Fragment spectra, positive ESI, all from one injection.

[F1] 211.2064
81.071 18
82.069 14
85.098 24
95.084 100 C7H11+
97.102 13 C7H13+
123.112 7
124.986 19
137.128 6
149.064 10
151.091 15
174.054 4
194.134 10
200.067 8
Call: The ion is C14H27O+. This scan alone may not settle the call. (p = 0.96). It comes off at 5.7 min.
Chance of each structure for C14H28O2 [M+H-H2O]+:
1-hydroxytetradecan-4-one, CCCCCCCCCCC(=O)CCCO 12%
Myristic acid, CCCCCCCCCCCCCC(=O)O 9%
2-hydroxytetradecan-5-one, CCCCCCCCCC(=O)CCC(C)O 9%
other 70%

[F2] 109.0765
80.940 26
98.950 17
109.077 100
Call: Ion C6H9N2+, likely [M+H]+ of C6H8N2; structure open. It comes off at 8.7 min.

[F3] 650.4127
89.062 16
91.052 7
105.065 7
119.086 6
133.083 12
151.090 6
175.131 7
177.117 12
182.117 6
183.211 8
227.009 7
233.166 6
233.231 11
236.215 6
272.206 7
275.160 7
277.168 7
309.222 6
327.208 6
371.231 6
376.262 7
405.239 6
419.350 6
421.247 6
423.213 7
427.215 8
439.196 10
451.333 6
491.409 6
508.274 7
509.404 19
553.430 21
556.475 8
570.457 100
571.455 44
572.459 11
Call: Mass differences fit SO3 to 570.457. Fragments with one fitting formula: 119.086 C9H11+, 105.065 C3H9N2O2+. It comes off at 6.5 min.

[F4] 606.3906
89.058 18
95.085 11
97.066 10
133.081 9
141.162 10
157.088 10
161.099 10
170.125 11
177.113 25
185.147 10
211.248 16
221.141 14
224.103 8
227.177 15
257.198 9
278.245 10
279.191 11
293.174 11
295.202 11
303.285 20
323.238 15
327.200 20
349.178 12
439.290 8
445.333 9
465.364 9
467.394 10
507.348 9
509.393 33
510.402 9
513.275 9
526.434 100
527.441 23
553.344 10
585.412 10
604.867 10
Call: Mass differences fit SO3 to 526.434. Fragments with one fitting formula: 95.085 C7H11+, 89.058 C4H9O2+. Commonly read as 89.058 (polyethylene glycol unit), though other structures fit. It comes off at 6.5 min.

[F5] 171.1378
148.013 3
153.128 15 C10H17O+ loss of H2O
171.138 100 precursor
Call: Tentative composition C10H19O2+. Possibly formed in the source. (p = 0.71). It comes off at 4.8 min.

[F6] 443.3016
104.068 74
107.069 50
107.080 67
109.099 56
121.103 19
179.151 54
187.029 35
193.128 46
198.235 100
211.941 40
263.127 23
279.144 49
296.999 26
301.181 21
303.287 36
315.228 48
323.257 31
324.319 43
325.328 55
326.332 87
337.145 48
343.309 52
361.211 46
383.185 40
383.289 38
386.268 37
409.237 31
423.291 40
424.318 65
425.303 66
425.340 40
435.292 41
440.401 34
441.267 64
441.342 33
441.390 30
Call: Fragments with one fitting formula: 107.080 C3H11N2O2+, 107.069 C4H11O3+. It comes off at 6.4 min.

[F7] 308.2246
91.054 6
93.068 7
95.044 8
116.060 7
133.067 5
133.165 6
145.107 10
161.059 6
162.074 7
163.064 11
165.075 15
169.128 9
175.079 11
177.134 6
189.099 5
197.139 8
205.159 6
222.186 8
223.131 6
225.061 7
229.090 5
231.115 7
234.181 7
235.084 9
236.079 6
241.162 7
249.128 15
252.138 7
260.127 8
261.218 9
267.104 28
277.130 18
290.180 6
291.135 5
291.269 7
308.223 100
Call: Fragments with one fitting formula: 91.054 C7H7+. Commonly read as 91.054 (benzyl or tropylium), though other structures fit. It comes off at 4.8 min.

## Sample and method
Source: Homo sapiens
Acquired on: maXis
Study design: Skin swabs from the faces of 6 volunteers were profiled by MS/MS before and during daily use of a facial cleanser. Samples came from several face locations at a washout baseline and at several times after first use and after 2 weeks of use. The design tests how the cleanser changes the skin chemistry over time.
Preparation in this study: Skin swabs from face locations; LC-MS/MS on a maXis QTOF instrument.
Time: day 14, 24 hours after use
Material: facial skin swab
Treatment: Colgate facial cleanser
Data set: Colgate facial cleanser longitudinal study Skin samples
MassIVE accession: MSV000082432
